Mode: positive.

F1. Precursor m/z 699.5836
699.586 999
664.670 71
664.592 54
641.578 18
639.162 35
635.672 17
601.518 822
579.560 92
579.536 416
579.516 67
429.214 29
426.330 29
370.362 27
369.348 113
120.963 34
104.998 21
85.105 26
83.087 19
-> Tentative composition C43H80NaO5+. tR 9.0 min.
Peak formulas, by exact mass: 579.516: C40H67O2+ loss of C3H13NaO3; 699.586: precursor

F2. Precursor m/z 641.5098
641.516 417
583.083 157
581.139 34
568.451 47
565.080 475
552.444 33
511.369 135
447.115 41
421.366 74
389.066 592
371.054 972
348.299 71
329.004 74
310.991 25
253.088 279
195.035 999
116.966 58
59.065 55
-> Tentative composition C39H70NaO5+. This ion alone may not settle the call. Some main peaks are unassigned, so the spectrum may be mixed. tR 9.1 min.

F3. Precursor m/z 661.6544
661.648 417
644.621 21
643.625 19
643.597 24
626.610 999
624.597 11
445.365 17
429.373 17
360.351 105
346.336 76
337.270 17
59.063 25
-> Reads as inorganic or metal-containing ion. Confidence 0.80. tR 9.1 min.

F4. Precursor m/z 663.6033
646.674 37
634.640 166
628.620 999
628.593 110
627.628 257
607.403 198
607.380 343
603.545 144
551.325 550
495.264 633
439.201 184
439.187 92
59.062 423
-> Tentative composition C41H79N2O4+. This ion alone may not settle the call. tR 9.1 min.

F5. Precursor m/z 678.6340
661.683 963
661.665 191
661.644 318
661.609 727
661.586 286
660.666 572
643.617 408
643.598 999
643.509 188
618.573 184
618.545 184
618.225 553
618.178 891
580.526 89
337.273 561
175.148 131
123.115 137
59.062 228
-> Losses from the precursor: NH3 to 661.609, H2O + NH3 to 643.598. No formula scored well. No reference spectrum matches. tR 9.1 min.

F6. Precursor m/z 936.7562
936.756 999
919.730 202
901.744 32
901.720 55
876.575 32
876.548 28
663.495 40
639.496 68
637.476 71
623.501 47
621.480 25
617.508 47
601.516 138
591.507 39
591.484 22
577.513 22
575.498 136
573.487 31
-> Losses from the precursor: NH3 to 919.730, H2O + NH3 to 901.720. No formula scored well. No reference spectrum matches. tR 9.3 min.

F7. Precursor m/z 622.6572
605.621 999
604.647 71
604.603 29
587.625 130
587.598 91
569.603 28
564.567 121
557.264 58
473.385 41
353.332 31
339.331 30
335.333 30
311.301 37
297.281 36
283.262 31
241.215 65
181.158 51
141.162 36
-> Tentative formulas, best first: C40H84N3O+ (score 0.09, explains 51%). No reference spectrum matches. tR 9.4 min.

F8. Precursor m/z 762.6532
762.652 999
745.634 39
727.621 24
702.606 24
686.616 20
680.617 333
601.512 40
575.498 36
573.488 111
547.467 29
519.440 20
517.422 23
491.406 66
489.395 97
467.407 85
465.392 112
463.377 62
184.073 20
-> No formula scored well. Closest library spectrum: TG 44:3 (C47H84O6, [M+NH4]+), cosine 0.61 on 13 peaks; too weak to name it. tR 9.4 min.

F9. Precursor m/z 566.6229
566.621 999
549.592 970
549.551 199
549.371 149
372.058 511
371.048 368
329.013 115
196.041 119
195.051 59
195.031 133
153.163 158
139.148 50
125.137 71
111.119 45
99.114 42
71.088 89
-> Tentative composition C38H80NO+. tR 9.5 min.

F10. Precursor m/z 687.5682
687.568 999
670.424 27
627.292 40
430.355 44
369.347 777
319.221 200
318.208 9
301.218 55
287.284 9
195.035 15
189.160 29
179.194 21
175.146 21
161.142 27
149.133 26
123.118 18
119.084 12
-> A weak lead: CE 18:2;O, C45H76O3, [M+Na]+. This ion alone may not settle the call. Confidence 0.68. tR 9.5 min.
Peak formulas, by exact mass: 301.218: C20H29O2+; 687.568: precursor

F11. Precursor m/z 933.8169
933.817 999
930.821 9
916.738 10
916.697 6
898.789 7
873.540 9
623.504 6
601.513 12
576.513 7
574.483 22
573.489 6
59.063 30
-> Tentative composition C57H109N2O7+. This ion alone may not settle the call. tR 9.5 min.

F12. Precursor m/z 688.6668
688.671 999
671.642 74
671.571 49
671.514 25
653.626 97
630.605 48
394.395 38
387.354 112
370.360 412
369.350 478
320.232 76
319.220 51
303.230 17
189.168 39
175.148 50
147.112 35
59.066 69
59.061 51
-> Losses from the precursor: NH3 to 671.642. Low-mass fragments fit 147.112 C6H15N2O2+, 59.061 C2H7N2+. Tentative formulas, best first: C44H86N3O2+ (score 0.45, explains 66%). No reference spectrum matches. tR 9.6 min.

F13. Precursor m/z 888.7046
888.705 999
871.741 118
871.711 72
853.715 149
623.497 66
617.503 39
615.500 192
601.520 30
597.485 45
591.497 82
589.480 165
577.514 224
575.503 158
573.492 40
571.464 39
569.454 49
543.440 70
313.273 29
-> The ion is C57H94NO6+. Likely class: Glycerolipids. Confidence 0.98. tR 9.6 min.
Peak formulas, by exact mass: 313.273: C19H37O3+; 543.440: C35H59O4+; 569.454: C37H61O4+; 575.503: C37H67O4+; 589.480: C37H65O5+; 591.497: C37H67O5+; 597.485: C39H65O4+; 601.520: C39H69O4+; 615.500: C39H67O5+; 888.705: precursor

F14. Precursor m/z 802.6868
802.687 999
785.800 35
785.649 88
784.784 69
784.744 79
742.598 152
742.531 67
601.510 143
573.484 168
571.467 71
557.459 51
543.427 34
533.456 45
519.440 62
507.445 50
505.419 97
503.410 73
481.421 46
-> The ion is C50H92NO6+. A better scan would help confirm this. tR 9.6 min.

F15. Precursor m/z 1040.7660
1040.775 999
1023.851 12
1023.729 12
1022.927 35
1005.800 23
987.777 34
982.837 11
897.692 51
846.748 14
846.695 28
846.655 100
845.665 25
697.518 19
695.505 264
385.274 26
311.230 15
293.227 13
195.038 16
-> Tentative composition C69H102NO6+. Confidence 0.59. tR 9.8 min.
Peak formulas, by exact mass: 293.227: C22H29+; 385.274: C25H37O3+; 695.505: C47H67O4+; 697.518: C47H69O4+; 846.655: C61H84NO+ loss of C8H18O5; 846.748: C60H96NO+ loss of C9H6O5; 1040.775: precursor

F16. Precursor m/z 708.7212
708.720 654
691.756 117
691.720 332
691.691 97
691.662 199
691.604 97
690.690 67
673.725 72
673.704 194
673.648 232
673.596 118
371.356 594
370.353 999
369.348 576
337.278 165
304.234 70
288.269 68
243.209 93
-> Tentative composition C46H94NO3+. tR 9.8 min.

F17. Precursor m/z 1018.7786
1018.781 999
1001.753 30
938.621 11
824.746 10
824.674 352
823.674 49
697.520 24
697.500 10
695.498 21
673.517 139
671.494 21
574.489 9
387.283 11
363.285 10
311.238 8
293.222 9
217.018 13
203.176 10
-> Tentative composition C67H104NO6+. A better scan would help confirm this. Confidence 0.76. tR 9.9 min.
Peak formulas, by exact mass: 673.517: C45H69O4+; 697.520: C47H69O4+; 823.674: C60H87O+ loss of C7H17NO5; 1001.753: C67H101O6+ loss of NH3; 1018.781: precursor

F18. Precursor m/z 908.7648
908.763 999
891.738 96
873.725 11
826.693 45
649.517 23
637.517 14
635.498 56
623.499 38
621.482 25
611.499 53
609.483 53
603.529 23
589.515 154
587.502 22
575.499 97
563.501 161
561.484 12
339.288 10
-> Tentative composition C56H103NNaO6+. This ion alone may not settle the call. Confidence 0.83. tR 10.2 min.
Peak formulas, by exact mass: 561.484: C34H66NaO4+; 575.499: C35H68NaO4+; 589.515: C36H70NaO4+; 603.529: C37H72NaO4+; 609.483: C38H66NaO4+; 611.499: C38H68NaO4+; 621.482: C39H66NaO4+; 623.499: C39H68NaO4+; 635.498: C40H68NaO4+; 637.517: C40H70NaO4+; 649.517: C41H70NaO4+; 891.738: C56H100NaO6+ loss of NH3; 908.763: precursor

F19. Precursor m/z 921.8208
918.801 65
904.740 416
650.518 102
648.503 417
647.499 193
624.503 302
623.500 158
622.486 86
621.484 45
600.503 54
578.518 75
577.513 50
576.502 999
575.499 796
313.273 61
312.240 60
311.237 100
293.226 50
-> Tentative composition C61H109O5+. Some main peaks are unassigned, so the spectrum may be mixed. tR 10.2 min.

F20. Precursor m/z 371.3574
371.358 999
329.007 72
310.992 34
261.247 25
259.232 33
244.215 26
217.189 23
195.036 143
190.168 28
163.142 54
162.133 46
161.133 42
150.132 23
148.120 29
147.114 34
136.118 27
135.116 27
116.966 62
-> Low-mass fragments fit 161.133 C12H17+. No formula scored well. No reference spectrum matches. tR 10.6 min.

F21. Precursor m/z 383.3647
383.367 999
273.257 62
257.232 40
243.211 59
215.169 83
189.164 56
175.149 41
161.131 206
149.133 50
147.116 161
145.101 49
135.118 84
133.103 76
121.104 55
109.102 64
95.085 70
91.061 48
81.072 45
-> Low-mass fragments fit 149.133 C11H17+, 147.116 C11H15+, 145.101 C11H13+, 95.085 C7H11+. No formula scored well. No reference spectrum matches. tR 10.8 min.

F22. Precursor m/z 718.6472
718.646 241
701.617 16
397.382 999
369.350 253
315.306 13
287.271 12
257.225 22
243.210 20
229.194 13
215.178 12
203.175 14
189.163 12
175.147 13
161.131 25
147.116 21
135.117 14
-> Tentatively SE 29:1/20:4, CCC=CCC=CCC=CCC=CCCCCCCC(=O)OC1CCC2(C)C(=CCC3C2CCC2(C)C(C(C)CCC(CC)C(C)C)CCC32)C1 or a related isomer (C49H80O2, [M+NH4]+). Likely class: Steroids and steroid derivatives. Confidence 0.62. tR 10.9 min.
Ranked candidates for C49H80O2 [M+NH4]+: SE 29:1/20:4, CCC=CCC=CCC=CCC=CCCCCCCC(=O)OC1CCC2(C)C(=CCC3C2CCC2(C)C(C(C)CCC(CC)C(C)C)CCC32)C1, p=62%; CCCCCC=CC=CC=CC=CCCCCCCCC(=O)OC1CCC2(C)C(=CCC3C2CCC2(C)C(C(C)CCC(C)C(C)C)CCC32)C1, p=3%; not listed, p=35%
Peak formulas, by exact mass: 369.350: C27H45+; 397.382: C29H49+; 718.646: precursor

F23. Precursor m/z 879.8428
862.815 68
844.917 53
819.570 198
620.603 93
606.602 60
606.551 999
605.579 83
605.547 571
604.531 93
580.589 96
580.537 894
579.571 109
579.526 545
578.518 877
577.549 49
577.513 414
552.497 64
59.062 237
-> Tentative composition C55H111N2O5+. This ion alone may not settle the call. tR 11.3 min.

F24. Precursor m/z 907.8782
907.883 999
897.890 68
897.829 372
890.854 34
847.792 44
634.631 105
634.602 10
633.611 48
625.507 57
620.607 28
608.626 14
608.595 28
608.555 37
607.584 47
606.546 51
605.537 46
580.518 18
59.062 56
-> Tentative composition C57H115N2O5+. This ion alone may not settle the call. tR 11.6 min.

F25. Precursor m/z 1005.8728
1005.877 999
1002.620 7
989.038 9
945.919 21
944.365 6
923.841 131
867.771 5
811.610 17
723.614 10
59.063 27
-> Tentative composition C64H118NaO6+. tR 11.6 min.

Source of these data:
Organism or sample type: Mus musculus
Run details: genotype: db/db diabetic; health: diabetic; material: Plasma; method: positive ion mode
Study: Metabolomics Workbench ST000667 - GNPS - Diabetic Microvascular Plasma/Tissue Comparison
Repository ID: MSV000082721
